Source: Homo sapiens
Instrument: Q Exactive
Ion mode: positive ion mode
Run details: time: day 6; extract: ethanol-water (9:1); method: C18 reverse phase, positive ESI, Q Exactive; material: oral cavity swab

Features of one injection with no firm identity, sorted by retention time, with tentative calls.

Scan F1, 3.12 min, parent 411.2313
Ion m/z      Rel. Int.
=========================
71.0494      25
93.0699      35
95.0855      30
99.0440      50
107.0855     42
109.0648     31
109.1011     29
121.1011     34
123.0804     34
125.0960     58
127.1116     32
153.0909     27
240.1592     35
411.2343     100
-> Formula candidates: C29H31O2+ (90% of fragment height); C21H35N2O4S+ (100% of fragment height). By mass alone: 109.1011 C8H13+, 107.0855 C8H11+, 95.0855 C7H11+, 93.0699 C7H9+, 71.0494 C4H7O+.

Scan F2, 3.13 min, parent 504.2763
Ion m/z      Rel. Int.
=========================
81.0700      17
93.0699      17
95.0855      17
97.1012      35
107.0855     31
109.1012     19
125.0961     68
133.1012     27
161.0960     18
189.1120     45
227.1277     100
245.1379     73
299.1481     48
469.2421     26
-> Formula candidates: C28H42NO5S+ (100% of fragment height). By mass alone: 133.1012 C10H13+, 109.1012 C8H13+, 107.0855 C8H11+, 97.1012 C7H13+, 95.0855 C7H11+, 93.0699 C7H9+, 81.0700 C6H9+.

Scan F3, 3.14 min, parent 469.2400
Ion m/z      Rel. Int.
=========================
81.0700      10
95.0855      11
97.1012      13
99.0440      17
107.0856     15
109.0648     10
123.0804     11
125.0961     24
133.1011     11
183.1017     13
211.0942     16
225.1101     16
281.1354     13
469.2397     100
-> C22H38NaO9+; most likely C22H38O9 as [M+Na]+. No structure assigned. This scan alone may not settle the call.
Fragment ions: 469.2397 C22H38NaO9+ precursor; 281.1354 C13H22NaO5+; 225.1101 C10H18NaO4+; 211.0942 C9H16NaO4+; 183.1017 C10H15O3+; 133.1011 C10H13+; 109.0648 C7H9O+; 107.0856 C8H11+; 99.0440 C5H7O2+; 97.1012 C7H13+; 95.0855 C7H11+; 81.0700 C6H9+

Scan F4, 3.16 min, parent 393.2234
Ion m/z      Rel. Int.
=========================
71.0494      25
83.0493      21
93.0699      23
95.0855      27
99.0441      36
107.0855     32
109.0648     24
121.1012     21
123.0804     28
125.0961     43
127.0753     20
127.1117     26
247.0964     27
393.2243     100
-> C20H34NaO6+; most likely C20H34O6 as [M+Na]+. No structure assigned.
Fragment ions: 393.2243 C20H34NaO6+ precursor; 127.1117 C8H15O+; 127.0753 C7H11O2+; 109.0648 C7H9O+; 107.0855 C8H11+; 99.0441 C5H7O2+; 95.0855 C7H11+; 93.0699 C7H9+; 83.0493 C5H7O+; 71.0494 C4H7O+

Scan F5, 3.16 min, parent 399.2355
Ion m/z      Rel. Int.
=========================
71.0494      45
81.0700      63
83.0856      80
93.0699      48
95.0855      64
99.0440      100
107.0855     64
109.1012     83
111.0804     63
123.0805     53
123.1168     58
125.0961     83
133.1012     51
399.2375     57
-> C21H35O7+; most likely C21H34O7 as [M+H]+. No structure assigned.
Fragment ions: 399.2375 C21H35O7+ precursor; 133.1012 C10H13+; 123.1168 C9H15+; 111.0804 C7H11O+; 109.1012 C8H13+; 107.0855 C8H11+; 99.0440 C5H7O2+; 95.0855 C7H11+; 93.0699 C7H9+; 83.0856 C6H11+; 81.0700 C6H9+; 71.0494 C4H7O+

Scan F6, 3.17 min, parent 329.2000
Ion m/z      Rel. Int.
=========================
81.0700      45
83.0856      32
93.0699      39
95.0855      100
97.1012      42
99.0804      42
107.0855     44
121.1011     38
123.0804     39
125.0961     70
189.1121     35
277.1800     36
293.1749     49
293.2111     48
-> By mass alone: 107.0855 C8H11+, 97.1012 C7H13+, 95.0855 C7H11+, 93.0699 C7H9+, 83.0856 C6H11+, 81.0700 C6H9+.

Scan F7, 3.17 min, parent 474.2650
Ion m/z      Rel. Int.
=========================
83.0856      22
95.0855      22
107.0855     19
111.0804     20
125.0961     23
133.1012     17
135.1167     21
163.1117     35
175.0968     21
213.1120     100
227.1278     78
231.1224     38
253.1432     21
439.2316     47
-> By mass alone: 135.1167 C10H15+, 133.1012 C10H13+, 107.0855 C8H11+, 95.0855 C7H11+, 83.0856 C6H11+.

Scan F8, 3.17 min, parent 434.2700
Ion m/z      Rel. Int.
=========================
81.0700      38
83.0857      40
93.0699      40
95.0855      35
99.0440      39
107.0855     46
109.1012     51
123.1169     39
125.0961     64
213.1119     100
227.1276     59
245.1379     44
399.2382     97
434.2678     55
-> By mass alone: 123.1169 C9H15+, 109.1012 C8H13+, 107.0855 C8H11+, 95.0855 C7H11+, 93.0699 C7H9+, 83.0857 C6H11+, 81.0700 C6H9+.
